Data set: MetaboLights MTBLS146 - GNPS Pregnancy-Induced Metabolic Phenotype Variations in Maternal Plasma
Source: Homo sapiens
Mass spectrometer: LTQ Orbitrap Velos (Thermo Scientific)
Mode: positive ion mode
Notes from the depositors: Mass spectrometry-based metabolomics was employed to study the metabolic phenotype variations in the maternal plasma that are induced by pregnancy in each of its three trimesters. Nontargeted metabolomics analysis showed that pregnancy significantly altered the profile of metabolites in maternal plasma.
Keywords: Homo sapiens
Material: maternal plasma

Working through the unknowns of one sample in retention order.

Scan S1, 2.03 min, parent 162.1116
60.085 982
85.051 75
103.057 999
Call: Best ion formula, uncertain: C7H16NO3+. A better scan would help confirm this. Some main peaks are unassigned, so the spectrum may be mixed.

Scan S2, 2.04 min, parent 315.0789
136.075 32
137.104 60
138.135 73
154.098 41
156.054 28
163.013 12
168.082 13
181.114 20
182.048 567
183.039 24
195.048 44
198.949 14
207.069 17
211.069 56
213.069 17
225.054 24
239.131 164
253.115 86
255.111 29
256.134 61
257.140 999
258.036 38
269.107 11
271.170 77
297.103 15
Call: Composition C10H16N2NaO8+; not identified further. A better scan would help confirm this. Some main peaks are unassigned, so the spectrum may be mixed.

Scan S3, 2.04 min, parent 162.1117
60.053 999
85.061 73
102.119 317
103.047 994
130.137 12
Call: Best ion formula, uncertain: C7H16NO3+. A better scan would help confirm this. Some main peaks are unassigned, so the spectrum may be mixed.

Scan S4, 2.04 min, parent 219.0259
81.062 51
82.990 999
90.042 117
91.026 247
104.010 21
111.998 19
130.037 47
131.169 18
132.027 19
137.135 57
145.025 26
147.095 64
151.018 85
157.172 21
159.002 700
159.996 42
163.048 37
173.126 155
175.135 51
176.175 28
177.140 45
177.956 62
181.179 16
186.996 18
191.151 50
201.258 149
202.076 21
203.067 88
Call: Reads as inorganic or metal-containing ion. A better scan would help confirm this.

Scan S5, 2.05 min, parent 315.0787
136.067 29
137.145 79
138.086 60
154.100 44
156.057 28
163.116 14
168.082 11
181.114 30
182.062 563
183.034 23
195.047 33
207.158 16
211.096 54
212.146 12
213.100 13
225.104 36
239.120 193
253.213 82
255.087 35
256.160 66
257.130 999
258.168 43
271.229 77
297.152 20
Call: Best ion formula, uncertain: C10H16N2NaO8+. A better scan would help confirm this. Some main peaks are unassigned, so the spectrum may be mixed.

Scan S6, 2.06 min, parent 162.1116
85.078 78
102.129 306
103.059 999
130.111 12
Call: Best ion formula, uncertain: C7H16NO3+. A better scan would help confirm this. Some main peaks are unassigned, so the spectrum may be mixed.

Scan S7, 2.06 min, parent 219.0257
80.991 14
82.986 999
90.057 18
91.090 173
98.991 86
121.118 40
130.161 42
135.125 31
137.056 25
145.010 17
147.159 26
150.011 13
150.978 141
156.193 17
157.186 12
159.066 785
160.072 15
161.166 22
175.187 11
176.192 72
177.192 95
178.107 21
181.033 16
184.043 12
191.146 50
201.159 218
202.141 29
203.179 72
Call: Reads as inorganic or metal-containing ion. A better scan would help confirm this.

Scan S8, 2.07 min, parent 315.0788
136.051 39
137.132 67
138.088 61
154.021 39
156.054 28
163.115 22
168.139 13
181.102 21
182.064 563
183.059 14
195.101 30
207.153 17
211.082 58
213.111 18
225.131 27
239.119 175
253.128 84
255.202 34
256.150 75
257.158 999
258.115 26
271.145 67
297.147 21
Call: Best ion formula, uncertain: C10H16N2NaO8+. A better scan would help confirm this. Some main peaks are unassigned, so the spectrum may be mixed.

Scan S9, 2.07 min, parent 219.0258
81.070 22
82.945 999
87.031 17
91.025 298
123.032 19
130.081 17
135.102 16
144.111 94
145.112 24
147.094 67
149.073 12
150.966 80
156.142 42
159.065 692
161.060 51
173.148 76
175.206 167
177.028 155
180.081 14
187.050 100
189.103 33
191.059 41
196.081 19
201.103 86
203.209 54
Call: Reads as inorganic or metal-containing ion. A better scan would help confirm this.

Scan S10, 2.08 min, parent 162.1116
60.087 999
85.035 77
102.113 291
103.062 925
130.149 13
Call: Best ion formula, uncertain: C7H16NO3+. A better scan would help confirm this.

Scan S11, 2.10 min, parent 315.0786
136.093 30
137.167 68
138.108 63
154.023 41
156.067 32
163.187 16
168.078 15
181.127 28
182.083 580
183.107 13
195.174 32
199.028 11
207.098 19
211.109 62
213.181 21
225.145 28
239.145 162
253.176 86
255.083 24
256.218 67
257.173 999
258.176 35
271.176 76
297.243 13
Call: Best ion formula, uncertain: C10H16N2NaO8+. A better scan would help confirm this. Some main peaks are unassigned, so the spectrum may be mixed.

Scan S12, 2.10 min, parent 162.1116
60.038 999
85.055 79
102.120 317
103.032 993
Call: Best ion formula, uncertain: C7H16NO3+. A better scan would help confirm this. Some main peaks are unassigned, so the spectrum may be mixed.

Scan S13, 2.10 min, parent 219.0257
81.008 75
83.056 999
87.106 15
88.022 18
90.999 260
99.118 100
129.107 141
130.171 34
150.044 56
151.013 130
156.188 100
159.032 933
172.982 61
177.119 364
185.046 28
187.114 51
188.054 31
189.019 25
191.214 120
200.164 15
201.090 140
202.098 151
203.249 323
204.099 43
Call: Reads as inorganic or metal-containing ion. A better scan would help confirm this.

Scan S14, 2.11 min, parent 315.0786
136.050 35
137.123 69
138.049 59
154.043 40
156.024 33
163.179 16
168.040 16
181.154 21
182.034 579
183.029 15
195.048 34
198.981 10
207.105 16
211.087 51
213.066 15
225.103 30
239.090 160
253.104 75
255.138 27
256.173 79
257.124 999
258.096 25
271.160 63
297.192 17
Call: Best ion formula, uncertain: C10H16N2NaO8+. A better scan would help confirm this. Some main peaks are unassigned, so the spectrum may be mixed.

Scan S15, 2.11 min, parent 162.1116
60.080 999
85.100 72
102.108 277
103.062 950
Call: Best ion formula, uncertain: C7H16NO3+. A better scan would help confirm this.
Peak assignments: 60.080 = C3H10N+ | 85.100 = C6H13+ (loss of CH3NO3)
